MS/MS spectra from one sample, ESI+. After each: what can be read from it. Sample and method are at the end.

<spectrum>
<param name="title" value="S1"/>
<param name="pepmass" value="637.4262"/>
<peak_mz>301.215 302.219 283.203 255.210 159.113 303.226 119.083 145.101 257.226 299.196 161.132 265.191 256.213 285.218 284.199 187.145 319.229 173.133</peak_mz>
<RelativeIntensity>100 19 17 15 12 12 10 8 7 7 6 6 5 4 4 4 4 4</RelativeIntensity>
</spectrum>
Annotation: Ion formula probably C36H61O9+. This scan alone may not settle the call. RT 22.1 min.
Assigned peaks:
- 161.132: C12H17+
- 255.210: C19H27+
- 257.226: C19H29+
- 283.203: C20H27O+
- 285.218: C20H29O+
- 301.215: C20H29O2+
- 319.229: C20H31O3+

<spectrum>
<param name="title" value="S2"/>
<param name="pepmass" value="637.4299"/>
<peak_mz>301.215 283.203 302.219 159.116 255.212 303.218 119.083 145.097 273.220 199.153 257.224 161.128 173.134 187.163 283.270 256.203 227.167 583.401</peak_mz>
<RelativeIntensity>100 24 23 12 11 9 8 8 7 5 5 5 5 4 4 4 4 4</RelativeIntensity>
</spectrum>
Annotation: Ion formula probably C36H61O9+. This scan alone may not settle the call. RT 22.1 min.
Assigned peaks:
- 159.116: C12H15+
- 173.134: C13H17+
- 255.212: C19H27+
- 257.224: C19H29+
- 273.220: C19H29O+
- 283.203: C20H27O+
- 301.215: C20H29O2+

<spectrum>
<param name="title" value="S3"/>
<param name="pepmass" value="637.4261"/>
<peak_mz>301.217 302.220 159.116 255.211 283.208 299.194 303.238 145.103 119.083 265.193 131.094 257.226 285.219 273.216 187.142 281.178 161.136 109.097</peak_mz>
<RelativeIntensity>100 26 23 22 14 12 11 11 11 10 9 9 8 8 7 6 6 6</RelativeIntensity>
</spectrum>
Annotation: Ion formula probably C36H61O9+. This scan alone may not settle the call. RT 22.1 min.
Assigned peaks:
- 159.116: C12H15+
- 255.211: C19H27+
- 257.226: C19H29+
- 265.193: C20H25+
- 283.208: C20H27O+
- 285.219: C20H29O+
- 301.217: C20H29O2+

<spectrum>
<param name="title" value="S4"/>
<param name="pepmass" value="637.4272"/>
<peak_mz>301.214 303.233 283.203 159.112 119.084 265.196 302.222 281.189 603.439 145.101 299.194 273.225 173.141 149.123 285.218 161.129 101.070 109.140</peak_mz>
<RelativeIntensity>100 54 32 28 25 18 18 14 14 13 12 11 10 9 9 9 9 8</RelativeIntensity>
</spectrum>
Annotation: Ion formula probably C36H61O9+. RT 22.8 min.
Candidates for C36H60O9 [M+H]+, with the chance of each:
- 17-[16,17-Dihydroxycyclooctatinyl]-hexaketide ester, CCCC(=O)C(C)C1OC(O)(C(C)C(=O)OCC(CO)C2CCC3(C)CC4C(CO)CC(O)C4C(C)(O)CC=C23)C(C)CC1C (44%)
- other (56%)
Assigned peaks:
- 119.084: C9H11+
- 265.196: C20H25+
- 281.189: C20H25O+
- 283.203: C20H27O+
- 285.218: C20H29O+
- 301.214: C20H29O2+
- 303.233: C20H31O2+

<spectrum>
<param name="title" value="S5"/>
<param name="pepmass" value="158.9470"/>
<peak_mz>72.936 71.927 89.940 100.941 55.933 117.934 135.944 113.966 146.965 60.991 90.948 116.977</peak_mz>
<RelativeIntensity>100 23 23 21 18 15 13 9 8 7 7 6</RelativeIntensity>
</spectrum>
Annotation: Reads as inorganic or metal-containing ion. RT 27.7 min.

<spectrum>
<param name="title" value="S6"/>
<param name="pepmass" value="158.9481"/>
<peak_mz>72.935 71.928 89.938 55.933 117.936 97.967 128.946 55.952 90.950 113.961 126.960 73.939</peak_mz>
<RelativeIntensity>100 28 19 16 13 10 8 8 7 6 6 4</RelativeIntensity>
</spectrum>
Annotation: Reads as inorganic or metal-containing ion. RT 27.7 min.

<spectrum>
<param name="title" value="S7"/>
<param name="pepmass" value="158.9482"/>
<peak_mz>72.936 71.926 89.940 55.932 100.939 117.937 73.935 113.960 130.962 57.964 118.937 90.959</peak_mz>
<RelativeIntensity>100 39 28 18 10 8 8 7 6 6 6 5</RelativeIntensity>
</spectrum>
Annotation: Reads as inorganic or metal-containing ion. RT 27.8 min.

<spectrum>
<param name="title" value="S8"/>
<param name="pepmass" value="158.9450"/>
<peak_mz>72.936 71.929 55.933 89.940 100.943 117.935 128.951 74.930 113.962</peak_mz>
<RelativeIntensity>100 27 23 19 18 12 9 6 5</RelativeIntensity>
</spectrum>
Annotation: Reads as inorganic or metal-containing ion. RT 28.0 min.

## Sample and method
Organism: Eremophila flabellata
Acquired on: micrOTOF-Q II
Sample metadata: material: leaf extract; setting: eremean; phylogenetic clade: h12
Study: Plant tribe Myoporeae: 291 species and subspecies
